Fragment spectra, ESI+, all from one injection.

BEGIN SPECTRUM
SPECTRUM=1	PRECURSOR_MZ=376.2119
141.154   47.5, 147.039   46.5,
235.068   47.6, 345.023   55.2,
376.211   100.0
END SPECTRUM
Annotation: Tentative composition C21H30NO5+. This scan alone may not settle the call. Much of the strong signal is not assigned to this ion. It comes off at 27.4 min. CE 23.

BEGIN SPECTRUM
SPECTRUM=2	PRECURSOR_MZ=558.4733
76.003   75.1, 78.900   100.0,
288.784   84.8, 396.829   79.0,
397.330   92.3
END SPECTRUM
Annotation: Tentative composition C32H64NO6+. This scan alone may not settle the call. Much of the strong signal is not assigned to this ion. It comes off at 27.3 min. CE 23.

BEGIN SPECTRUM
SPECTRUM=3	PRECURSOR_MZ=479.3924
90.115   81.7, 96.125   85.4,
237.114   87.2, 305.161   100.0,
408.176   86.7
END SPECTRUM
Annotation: Tentative composition C29H52NO4+. What was isolated is the M+1 isotope of that ion. It comes off at 27.4 min. CE 23.

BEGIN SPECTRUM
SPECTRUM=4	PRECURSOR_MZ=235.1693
75.892   1.1, 179.106   1.3 C11H15O2+ (loss of C4H8),
235.169   100.0 precursor
END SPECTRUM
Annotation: Composition C15H23O2+; not identified further. This scan alone may not settle the call. It comes off at 27.4 min. CE 23.

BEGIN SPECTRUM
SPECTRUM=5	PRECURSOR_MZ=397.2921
57.070   39.8 C4H9+, 71.086   26.2 C5H11+,
81.070   50.0 C6H9+, 123.848   31.8,
127.112   49.9 C8H15O+, 143.933   29.4,
155.143   53.1 C10H19O+, 301.137   31.7,
397.292   100.0 precursor
END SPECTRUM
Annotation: Tentative composition C23H41O5+. The spectrum may be mixed. It comes off at 27.4 min. CE 23.

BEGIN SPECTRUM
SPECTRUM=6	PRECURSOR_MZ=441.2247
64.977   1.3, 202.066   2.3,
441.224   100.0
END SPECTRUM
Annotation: Tentative composition C24H34NaO6+. This ion alone may not settle the call. It comes off at 27.4 min. CE 23.

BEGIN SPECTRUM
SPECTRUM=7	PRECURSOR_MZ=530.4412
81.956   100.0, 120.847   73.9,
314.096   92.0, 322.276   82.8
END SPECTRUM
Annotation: Tentative composition C30H60NO6+. This scan alone may not settle the call. Much of the strong signal is not assigned to this ion. It comes off at 27.3 min. CE 23.

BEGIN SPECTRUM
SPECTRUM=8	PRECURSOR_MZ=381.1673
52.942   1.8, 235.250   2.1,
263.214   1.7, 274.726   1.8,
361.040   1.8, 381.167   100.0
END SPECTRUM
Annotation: Tentative composition C21H26NaO5+. This ion alone may not settle the call. It comes off at 27.4 min. CE 23.

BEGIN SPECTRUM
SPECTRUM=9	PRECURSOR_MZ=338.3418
83.085   0.9 C6H11+, 95.085   0.7 C7H11+,
97.101   1.2 C7H13+, 142.122   0.8 C8H16NO+,
142.164   0.6, 163.148   0.6 C12H19+,
179.900   0.6, 212.201   0.9 C13H26NO+,
254.247   1.0 C16H32NO+ (loss of C6H12), 256.263   2.2 C16H34NO+ (loss of C6H10),
268.262   0.7 C17H34NO+ (loss of C5H10), 303.304   3.1 C22H39+ (loss of H2O + NH3),
321.315   6.4 C22H41O+ (loss of NH3), 338.342   100.0 precursor
END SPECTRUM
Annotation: Tentatively the lipid FA 22:1 amide (C22H43NO, [M+H]+). It comes off at 27.3 min. CE 23.

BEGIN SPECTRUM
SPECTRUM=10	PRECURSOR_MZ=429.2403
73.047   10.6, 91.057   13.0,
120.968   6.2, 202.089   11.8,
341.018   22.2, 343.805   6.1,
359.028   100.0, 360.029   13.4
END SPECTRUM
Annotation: Reads as siloxane background ion. The spectrum may be mixed. It comes off at 27.4 min. CE 23.

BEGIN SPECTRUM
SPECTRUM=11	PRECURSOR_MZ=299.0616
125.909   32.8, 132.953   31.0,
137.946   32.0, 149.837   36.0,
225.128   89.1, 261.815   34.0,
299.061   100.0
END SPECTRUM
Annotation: Reads as inorganic or metal-containing ion. It comes off at 27.3 min. CE 23.

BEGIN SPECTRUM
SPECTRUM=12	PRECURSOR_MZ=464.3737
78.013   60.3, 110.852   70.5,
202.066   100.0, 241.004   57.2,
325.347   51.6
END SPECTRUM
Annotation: Tentative composition C28H50NO4+. Much of the strong signal is not assigned to this ion. It comes off at 27.4 min. CE 23.

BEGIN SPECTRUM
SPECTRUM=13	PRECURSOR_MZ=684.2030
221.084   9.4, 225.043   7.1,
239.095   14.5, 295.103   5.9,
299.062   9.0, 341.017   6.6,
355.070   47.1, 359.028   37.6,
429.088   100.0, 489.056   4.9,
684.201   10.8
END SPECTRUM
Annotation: Reads as siloxane background ion. It comes off at 27.4 min. CE 23.

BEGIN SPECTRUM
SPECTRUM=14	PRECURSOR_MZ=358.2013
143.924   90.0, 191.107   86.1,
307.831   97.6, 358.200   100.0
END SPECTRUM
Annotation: Tentative composition C21H28NO4+. It comes off at 27.4 min. CE 23.

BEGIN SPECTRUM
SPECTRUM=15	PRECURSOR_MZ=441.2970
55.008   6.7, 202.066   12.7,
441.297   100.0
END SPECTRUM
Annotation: Tentative composition C26H42NaO4+. This ion alone may not settle the call. The spectrum may be mixed. It comes off at 27.3 min. CE 23.

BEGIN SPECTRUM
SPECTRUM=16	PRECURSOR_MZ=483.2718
79.913   3.3, 81.018   3.3 CH5O4+,
284.068   2.9, 374.281   5.2 C24H38O3+•,
483.272   100.0 precursor
END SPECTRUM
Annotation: Tentative composition C27H40NaO6+. This ion alone may not settle the call. It comes off at 27.4 min. CE 23.

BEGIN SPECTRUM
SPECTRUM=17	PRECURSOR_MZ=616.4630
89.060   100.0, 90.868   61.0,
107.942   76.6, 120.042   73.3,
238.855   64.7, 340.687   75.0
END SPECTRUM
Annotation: Composition C30H66NO11+; not identified further. This scan alone may not settle the call. Much of the strong signal is not assigned to this ion. It comes off at 27.4 min. CE 23.

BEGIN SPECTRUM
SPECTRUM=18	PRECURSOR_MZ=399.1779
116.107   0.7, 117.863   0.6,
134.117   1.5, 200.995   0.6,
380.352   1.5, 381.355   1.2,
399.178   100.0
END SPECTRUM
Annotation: Tentative composition C21H28NaO6+. This ion alone may not settle the call. It comes off at 27.3 min. CE 23.

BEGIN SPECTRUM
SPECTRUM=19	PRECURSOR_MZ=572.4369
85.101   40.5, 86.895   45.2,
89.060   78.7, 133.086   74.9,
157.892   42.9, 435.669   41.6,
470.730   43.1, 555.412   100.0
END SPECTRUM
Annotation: Tentative composition C28H62NO10+. It comes off at 27.3 min. CE 23.

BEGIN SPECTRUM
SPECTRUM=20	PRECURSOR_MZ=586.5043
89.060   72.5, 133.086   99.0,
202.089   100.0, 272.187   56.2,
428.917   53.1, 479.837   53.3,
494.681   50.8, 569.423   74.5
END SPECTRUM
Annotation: Composition C34H68NO6+; not identified further. This scan alone may not settle the call. Much of the strong signal is not assigned to this ion. It comes off at 27.4 min. CE 23.

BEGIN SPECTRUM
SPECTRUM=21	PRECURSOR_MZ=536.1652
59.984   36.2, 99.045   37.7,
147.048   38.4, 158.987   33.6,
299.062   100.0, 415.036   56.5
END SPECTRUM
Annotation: Reads as siloxane background ion. This scan alone may not settle the call. It comes off at 27.3 min. CE 23.

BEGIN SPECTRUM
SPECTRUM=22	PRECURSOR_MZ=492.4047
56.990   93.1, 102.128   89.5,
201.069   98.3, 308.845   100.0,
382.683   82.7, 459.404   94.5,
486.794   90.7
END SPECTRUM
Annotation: Tentative composition C30H54NO4+. This scan alone may not settle the call. Much of the strong signal is not assigned to this ion. It comes off at 27.3 min. CE 23.

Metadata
Organism or sample type: Homo sapiens
Instrument: Thermo Orbitrap Exploris 240
This injection: strain: HFF-hTERT fibroblasts; treatment: mock infection; material: cultured fibroblast cells; time: 72 hours post infection; sample source: Primary human fibroblast cells (HFF); chromatography: Reversed phase; Phenomenex Kinetex C18 (100 x 2.1mm,2.6um)
Study: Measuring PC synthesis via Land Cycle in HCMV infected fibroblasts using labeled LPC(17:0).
